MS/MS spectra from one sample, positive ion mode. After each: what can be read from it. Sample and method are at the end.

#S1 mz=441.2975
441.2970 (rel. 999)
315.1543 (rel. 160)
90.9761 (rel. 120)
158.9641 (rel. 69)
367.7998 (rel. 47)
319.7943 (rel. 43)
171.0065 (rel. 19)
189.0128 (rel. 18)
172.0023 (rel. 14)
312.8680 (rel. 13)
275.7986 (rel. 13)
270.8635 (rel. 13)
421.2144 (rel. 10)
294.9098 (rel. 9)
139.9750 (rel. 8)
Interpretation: Ion formula probably C26H42NaO4+. This spectrum alone may not be enough to confirm it.

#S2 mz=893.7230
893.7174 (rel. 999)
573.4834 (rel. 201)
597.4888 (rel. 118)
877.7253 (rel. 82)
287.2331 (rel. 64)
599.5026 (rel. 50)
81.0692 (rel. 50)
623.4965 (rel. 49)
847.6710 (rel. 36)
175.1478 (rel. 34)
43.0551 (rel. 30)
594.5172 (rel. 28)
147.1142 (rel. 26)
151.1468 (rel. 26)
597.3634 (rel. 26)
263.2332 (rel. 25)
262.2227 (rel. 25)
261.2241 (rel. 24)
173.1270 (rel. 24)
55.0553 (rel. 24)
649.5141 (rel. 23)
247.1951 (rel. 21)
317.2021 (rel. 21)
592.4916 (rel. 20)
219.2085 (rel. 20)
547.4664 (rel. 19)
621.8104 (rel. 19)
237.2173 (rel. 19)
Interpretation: Fragments with one fitting formula: 81.0692 C6H9+, 55.0553 C4H7+, 43.0551 C3H7+. Formula: undetermined. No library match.

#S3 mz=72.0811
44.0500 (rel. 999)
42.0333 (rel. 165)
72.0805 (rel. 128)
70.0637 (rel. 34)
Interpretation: Ion formula probably C4H10N+.
Peaks: 72.0805 C4H10N+ (precursor); 44.0500 C2H6N+; 42.0333 C2H4N+

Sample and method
Organism: Homo sapiens
Instrument: 6545 Q-TOF LC/MS
Study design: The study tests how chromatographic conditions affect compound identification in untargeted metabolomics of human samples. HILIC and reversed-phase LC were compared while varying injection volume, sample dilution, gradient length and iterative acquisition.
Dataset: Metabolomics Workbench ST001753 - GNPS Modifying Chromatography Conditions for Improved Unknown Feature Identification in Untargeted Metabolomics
